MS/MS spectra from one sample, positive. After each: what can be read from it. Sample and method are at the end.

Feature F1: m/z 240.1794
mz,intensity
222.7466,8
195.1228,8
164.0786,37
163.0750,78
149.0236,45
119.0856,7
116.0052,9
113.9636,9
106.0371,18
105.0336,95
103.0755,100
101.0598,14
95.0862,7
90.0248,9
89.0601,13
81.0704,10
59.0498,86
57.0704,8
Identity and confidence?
[M+NH4]+ of C10H22O5: Tetraglyme, COCCOCCOCCOCCOC, or an isomer much like it. It comes off at 15.0 min.

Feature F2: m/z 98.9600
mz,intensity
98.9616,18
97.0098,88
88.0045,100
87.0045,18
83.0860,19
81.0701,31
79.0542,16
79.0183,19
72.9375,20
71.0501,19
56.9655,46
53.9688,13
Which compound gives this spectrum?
No annotation. It comes off at 14.2 min.

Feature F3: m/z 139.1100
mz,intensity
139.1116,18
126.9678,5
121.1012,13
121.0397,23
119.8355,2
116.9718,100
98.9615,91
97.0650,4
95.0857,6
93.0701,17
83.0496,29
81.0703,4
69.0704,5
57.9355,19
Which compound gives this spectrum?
Low-mass fragments fit 121.1012 C9H13+, 95.0857 C7H11+, 93.0701 C7H9+, 69.0704 C5H9+. It comes off at 14.1 min.

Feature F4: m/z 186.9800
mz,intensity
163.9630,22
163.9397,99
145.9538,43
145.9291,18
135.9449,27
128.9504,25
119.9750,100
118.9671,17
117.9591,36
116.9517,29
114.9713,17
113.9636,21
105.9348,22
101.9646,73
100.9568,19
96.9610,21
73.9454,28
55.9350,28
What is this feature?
Likely inorganic or metal-containing ion. It comes off at 14.5 min.

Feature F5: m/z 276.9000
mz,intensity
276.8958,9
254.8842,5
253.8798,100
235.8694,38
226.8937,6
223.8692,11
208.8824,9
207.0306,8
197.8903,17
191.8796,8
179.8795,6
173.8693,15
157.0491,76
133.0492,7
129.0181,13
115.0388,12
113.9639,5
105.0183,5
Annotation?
Likely inorganic or metal-containing ion. It comes off at 14.5 min.

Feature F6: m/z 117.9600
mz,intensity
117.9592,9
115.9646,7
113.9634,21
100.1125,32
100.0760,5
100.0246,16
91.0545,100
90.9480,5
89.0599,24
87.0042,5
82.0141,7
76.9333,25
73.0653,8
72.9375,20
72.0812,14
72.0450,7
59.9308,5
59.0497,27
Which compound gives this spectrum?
Unknown. It comes off at 14.5 min.

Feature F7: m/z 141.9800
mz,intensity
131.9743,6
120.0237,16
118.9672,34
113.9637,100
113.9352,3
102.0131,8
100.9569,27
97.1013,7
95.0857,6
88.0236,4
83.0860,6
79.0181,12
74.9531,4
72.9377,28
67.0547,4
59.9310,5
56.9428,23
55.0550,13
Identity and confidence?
Likely inorganic or metal-containing ion. A better scan would help confirm this. It comes off at 14.5 min.

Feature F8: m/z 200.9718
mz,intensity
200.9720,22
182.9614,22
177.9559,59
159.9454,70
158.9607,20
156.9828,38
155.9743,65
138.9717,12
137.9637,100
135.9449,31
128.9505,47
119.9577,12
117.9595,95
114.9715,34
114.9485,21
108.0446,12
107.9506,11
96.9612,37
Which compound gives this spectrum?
Likely inorganic or metal-containing ion. It comes off at 14.2 min.

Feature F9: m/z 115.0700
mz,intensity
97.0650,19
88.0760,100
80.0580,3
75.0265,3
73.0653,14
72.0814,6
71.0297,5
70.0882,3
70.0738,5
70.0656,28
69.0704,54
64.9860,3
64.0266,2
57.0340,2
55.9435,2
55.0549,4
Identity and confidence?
No annotation. It comes off at 15.0 min.

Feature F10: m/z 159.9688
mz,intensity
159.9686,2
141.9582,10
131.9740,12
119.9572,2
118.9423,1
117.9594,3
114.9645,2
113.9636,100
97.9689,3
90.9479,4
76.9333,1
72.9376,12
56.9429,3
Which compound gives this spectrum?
Likely inorganic or metal-containing ion. It comes off at 14.4 min.

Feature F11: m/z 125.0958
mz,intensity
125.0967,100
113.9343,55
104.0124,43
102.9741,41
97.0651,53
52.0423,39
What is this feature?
Ion C8H13O+, likely [M+H]+ of C8H12O; structure open. It comes off at 14.1 min.

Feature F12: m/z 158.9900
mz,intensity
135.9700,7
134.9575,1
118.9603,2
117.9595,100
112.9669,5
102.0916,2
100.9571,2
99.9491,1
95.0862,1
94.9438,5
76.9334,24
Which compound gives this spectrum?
Likely inorganic or metal-containing ion. It comes off at 14.2 min.

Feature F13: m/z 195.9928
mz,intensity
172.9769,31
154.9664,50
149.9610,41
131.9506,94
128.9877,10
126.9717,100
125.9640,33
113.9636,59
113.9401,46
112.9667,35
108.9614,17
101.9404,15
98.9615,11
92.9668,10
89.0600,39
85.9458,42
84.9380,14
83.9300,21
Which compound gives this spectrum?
Likely inorganic or metal-containing ion. It comes off at 14.2 min.

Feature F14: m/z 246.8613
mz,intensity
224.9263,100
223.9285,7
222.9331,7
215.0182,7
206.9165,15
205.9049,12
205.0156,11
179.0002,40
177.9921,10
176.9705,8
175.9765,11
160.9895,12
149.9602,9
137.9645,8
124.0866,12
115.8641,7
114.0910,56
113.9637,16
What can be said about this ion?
Likely inorganic or metal-containing ion. It comes off at 14.4 min.

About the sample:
Listed for the study as a whole: Bacteria, Fungi
MS platform: Q Exactive Plus
Run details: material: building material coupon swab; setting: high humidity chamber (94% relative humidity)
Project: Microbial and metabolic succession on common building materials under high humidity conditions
